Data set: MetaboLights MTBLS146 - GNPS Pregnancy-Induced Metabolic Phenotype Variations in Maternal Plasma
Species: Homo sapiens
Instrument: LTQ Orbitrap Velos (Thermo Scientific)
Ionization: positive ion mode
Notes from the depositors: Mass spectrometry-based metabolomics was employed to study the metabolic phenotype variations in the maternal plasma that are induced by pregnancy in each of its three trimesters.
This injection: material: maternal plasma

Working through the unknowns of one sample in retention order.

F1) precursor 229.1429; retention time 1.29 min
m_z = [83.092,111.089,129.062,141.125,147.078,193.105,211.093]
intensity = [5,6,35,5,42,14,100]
Tentative composition C12H21O4+. This scan alone may not settle the call. Some main peaks are unassigned, so the spectrum may be mixed.

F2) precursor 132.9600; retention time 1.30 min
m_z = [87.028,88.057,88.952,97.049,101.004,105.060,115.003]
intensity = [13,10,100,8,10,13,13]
Reads as inorganic or metal-containing ion. This scan alone may not settle the call.

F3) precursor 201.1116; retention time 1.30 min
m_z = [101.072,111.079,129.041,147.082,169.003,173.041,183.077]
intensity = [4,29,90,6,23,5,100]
Tentative composition C10H17O4+. This scan alone may not settle the call. Some main peaks are unassigned, so the spectrum may be mixed.

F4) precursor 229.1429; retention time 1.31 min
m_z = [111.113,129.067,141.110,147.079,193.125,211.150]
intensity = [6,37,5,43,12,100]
Tentative composition C12H21O4+. This scan alone may not settle the call. Some main peaks are unassigned, so the spectrum may be mixed.

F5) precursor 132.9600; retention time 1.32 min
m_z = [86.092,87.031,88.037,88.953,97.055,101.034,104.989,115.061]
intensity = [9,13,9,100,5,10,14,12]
Reads as inorganic or metal-containing ion. This scan alone may not settle the call.

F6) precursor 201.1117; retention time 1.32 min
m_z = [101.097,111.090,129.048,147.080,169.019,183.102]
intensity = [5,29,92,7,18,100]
Tentative composition C10H17O4+. This scan alone may not settle the call. Some main peaks are unassigned, so the spectrum may be mixed.

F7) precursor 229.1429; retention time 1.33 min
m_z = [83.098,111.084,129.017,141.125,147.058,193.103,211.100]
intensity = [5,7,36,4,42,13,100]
Composition C12H21O4+; not identified further. This scan alone may not settle the call. Some main peaks are unassigned, so the spectrum may be mixed.

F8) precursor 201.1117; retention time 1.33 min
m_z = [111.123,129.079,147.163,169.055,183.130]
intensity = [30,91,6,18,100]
Tentative composition C10H17O4+. This scan alone may not settle the call. Some main peaks are unassigned, so the spectrum may be mixed.

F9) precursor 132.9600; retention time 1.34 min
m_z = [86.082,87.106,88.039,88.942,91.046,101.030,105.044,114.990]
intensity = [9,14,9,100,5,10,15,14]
Reads as inorganic or metal-containing ion. This scan alone may not settle the call.

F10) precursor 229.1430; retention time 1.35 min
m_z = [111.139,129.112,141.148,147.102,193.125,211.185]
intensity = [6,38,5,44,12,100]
Composition C12H21O4+; not identified further. This scan alone may not settle the call. Some main peaks are unassigned, so the spectrum may be mixed.

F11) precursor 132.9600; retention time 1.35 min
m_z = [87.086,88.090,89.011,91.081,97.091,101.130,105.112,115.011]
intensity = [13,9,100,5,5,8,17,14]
Reads as inorganic or metal-containing ion. This scan alone may not settle the call.

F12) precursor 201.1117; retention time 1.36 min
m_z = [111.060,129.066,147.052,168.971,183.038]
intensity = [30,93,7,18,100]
Tentative composition C10H17O4+. This scan alone may not settle the call. Some main peaks are unassigned, so the spectrum may be mixed.

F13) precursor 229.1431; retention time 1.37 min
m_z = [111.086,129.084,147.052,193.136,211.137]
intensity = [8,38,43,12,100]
Tentative composition C12H21O4+. Some main peaks are unassigned, so the spectrum may be mixed.

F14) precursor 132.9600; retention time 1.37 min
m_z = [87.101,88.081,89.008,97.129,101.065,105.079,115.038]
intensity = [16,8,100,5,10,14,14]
Reads as inorganic or metal-containing ion. This scan alone may not settle the call.

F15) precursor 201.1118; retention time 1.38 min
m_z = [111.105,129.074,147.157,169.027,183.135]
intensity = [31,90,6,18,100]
Tentative composition C10H17O4+. This scan alone may not settle the call. Some main peaks are unassigned, so the spectrum may be mixed.

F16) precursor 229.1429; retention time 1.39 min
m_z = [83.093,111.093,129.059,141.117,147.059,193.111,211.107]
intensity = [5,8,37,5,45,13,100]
Composition C12H21O4+; not identified further. This scan alone may not settle the call. Some main peaks are unassigned, so the spectrum may be mixed.

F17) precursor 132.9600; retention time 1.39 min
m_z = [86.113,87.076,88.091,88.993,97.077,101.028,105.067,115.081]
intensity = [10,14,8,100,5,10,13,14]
Reads as inorganic or metal-containing ion. This scan alone may not settle the call.

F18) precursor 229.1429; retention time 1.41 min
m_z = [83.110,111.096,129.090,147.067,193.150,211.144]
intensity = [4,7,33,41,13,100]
Tentative composition C12H21O4+. This scan alone may not settle the call. Some main peaks are unassigned, so the spectrum may be mixed.

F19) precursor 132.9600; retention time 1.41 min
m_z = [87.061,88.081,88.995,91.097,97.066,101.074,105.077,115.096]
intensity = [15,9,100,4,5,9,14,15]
Reads as inorganic or metal-containing ion. This scan alone may not settle the call.

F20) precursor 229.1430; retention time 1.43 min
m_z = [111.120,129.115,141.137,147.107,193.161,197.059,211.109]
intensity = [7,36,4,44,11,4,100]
Composition C12H21O4+; not identified further. This scan alone may not settle the call. Some main peaks are unassigned, so the spectrum may be mixed.

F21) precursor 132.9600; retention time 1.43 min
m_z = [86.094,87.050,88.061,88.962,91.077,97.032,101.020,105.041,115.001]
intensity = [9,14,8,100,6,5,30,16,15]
Reads as inorganic or metal-containing ion. This scan alone may not settle the call.

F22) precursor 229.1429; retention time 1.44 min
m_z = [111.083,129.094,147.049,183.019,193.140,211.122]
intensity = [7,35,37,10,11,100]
Tentative composition C12H21O4+. This scan alone may not settle the call. Some main peaks are unassigned, so the spectrum may be mixed.

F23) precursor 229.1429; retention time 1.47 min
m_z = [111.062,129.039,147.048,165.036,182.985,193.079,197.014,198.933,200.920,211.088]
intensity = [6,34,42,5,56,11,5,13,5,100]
Tentative composition C12H21O4+. This scan alone may not settle the call. Some main peaks are unassigned, so the spectrum may be mixed.

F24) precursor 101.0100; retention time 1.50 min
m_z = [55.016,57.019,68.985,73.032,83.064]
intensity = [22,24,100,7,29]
Reads as inorganic or metal-containing ion.

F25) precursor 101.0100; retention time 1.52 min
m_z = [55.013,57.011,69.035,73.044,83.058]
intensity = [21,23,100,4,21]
Reads as inorganic or metal-containing ion. This scan alone may not settle the call.

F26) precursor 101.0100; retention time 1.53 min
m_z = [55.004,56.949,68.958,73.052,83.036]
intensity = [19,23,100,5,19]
Reads as inorganic or metal-containing ion. This scan alone may not settle the call.

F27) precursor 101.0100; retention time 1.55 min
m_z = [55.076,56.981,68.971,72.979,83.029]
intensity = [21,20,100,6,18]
Reads as inorganic or metal-containing ion. This scan alone may not settle the call.

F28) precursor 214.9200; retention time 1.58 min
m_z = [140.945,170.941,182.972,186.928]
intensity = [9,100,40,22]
Reads as inorganic or metal-containing ion.

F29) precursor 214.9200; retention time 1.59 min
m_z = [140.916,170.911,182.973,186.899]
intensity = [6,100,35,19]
Reads as inorganic or metal-containing ion. This scan alone may not settle the call.

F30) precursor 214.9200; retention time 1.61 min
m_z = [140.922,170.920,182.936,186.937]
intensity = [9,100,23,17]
Reads as inorganic or metal-containing ion. This scan alone may not settle the call.

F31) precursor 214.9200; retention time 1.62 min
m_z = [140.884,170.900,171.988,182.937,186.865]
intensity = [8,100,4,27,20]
Reads as inorganic or metal-containing ion. This scan alone may not settle the call.

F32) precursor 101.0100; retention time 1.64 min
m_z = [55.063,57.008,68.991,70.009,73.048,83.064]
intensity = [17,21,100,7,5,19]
Reads as inorganic or metal-containing ion. This scan alone may not settle the call.

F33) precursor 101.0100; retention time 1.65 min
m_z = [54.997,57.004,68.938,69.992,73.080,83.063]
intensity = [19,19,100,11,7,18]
Reads as inorganic or metal-containing ion. This scan alone may not settle the call.

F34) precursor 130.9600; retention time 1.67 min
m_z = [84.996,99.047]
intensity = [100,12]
Reads as inorganic or metal-containing ion. This scan alone may not settle the call.
